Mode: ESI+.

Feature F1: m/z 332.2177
{"ms2": {"60.0448": [54, "C2H6NO+"], "70.0655": 31, "84.0809": 38, "86.0965": [400, "C5H12N+"], "87.0554": [96, "C3H7N2O+"], "128.1070": 32, "132.1020": [56, "C6H14NO2+"], "173.1285": [1000, "C8H17N2O2+"], "174.1321": 92, "201.1233": [225, "C9H17N2O3+"]}}
-> [M+H]+ of C15H29N3O5; a weak lead is Ser-Ile-Leu, CCC(C)C(NC(=O)C(N)CO)C(=O)NC(CC(C)C)C(=O)O or something close to it. Likely class: Carboxylic acids and derivatives. RT 2.3 min.
Ranked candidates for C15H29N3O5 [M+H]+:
  0.16 Ser-Ile-Ile, CCC(C)C(NC(=O)C(NC(=O)C(N)CO)C(C)CC)C(=O)O
  0.10 Ser-Ile-Leu, CCC(C)C(NC(=O)C(N)CO)C(=O)NC(CC(C)C)C(=O)O
  0.04 Ser-Leu-Leu, CC(C)CC(NC(=O)C(CC(C)C)NC(=O)C(N)CO)C(=O)O
  0.04 Ser-Leu-Ile, CCC(C)C(NC(=O)C(CC(C)C)NC(=O)C(N)CO)C(=O)O
  0.66 not listed

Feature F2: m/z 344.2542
{"ms2": {"70.0654": [41, "C4H8N+"], "72.0810": [426, "C4H10N+"], "84.0810": 39, "86.0965": [1000, "C5H12N+"], "87.0998": 49, "185.1649": [770, "C10H21N2O+"], "186.1685": 94, "199.1801": [52, "C11H23N2O+"], "213.1598": [258, "C11H21N2O2+"], "245.1859": [54, "C12H25N2O3+"]}}
-> [M+H]+ of C17H33N3O4; a weak lead is Val-Leu-Ile, CCC(C)C(NC(=O)C(CC(C)C)NC(=O)C(N)C(C)C)C(=O)O or something close to it. RT 2.3 min.
Ranked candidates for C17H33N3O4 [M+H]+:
  0.06 Val-Ile-Ile, CCC(C)C(NC(=O)C(NC(=O)C(N)C(C)C)C(C)CC)C(=O)O
  0.04 Val-Ile-Leu, CCC(C)C(NC(=O)C(N)C(C)C)C(=O)NC(CC(C)C)C(=O)O
  0.03 Val-Leu-Ile, CCC(C)C(NC(=O)C(CC(C)C)NC(=O)C(N)C(C)C)C(=O)O
  0.87 not listed

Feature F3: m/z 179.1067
{"ms2": {"58.0656": 97, "91.0542": [234, "C7H7+"], "117.0698": [56, "C9H9+"], "119.0492": [200, "C8H7O+"], "119.0855": [1000, "C9H11+"], "120.0888": 104, "133.1011": [279, "C10H13+"], "137.0960": [115, "C9H13O+"], "161.0961": [134, "C11H13O+"], "179.1066": [183, "precursor"]}}
-> C11H15O2+; most likely C11H14O2 as [M+H]+. No structure assigned. RT 2.3 min.

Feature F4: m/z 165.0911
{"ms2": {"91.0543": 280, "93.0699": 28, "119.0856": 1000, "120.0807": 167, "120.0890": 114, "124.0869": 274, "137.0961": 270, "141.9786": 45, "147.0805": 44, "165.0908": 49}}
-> Neutral losses: CO to 137.0961, CH2O2 to 119.0856. Candidate ion formulas, none certain: C10H13O2+ (score 0.92, explains 49%). Under C10H13O2+: fragment formulas: 147.0805 C10H11O+, 137.0961 C9H13O+, 119.0856 C9H11+, 91.0543 C7H7+. RT 2.3 min.

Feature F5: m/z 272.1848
{"ms2": {"67.0545": [75, "C5H7+"], "72.0812": [132, "C4H10N+"], "84.0809": [453, "C5H10N+"], "86.0965": [1000, "C5H12N+"], "129.1022": 549, "157.1338": 215, "185.1294": 149, "209.0812": 77, "231.0539": 208, "272.1870": [163, "precursor"]}}
-> Ion formula probably C14H26NO4+. A better scan would help confirm this. RT 2.3 min.

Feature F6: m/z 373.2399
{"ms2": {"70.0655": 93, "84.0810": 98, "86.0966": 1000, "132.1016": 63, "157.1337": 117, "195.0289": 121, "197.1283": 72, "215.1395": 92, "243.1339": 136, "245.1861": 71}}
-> Low-mass fragments fit 86.0966 C5H12N+, 84.0810 C5H10N+, 70.0655 C4H8N+. RT 2.3 min.

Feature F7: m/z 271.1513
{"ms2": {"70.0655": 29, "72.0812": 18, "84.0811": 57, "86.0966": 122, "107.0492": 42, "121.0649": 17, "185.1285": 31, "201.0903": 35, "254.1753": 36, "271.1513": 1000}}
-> Low-mass fragments fit 86.0966 C5H12N+, 84.0811 C5H10N+, 72.0812 C4H10N+, 70.0655 C4H8N+. Candidate ion formulas, none certain: C8H24N4O4P+ (score 0.24, explains 69%). RT 2.3 min.

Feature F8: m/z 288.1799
{"ms2": {"81.0702": [413, "C6H9+"], "84.0809": 484, "86.0966": 420, "95.0853": [318, "C7H11+"], "150.0914": [334, "C9H12NO+"], "193.1224": [310, "C12H17O2+"], "233.1540": 470, "245.0762": 395, "251.1637": 1000, "252.1676": 348}}
-> Ion formula probably C14H26NO5+. RT 2.3 min.

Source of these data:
Source: Mus musculus
MS platform: Q Exactive
Preparation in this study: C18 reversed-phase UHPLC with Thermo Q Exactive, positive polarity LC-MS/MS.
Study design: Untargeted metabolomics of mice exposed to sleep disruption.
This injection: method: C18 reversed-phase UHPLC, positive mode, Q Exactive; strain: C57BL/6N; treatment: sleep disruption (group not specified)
Title: ONR MouseStudy
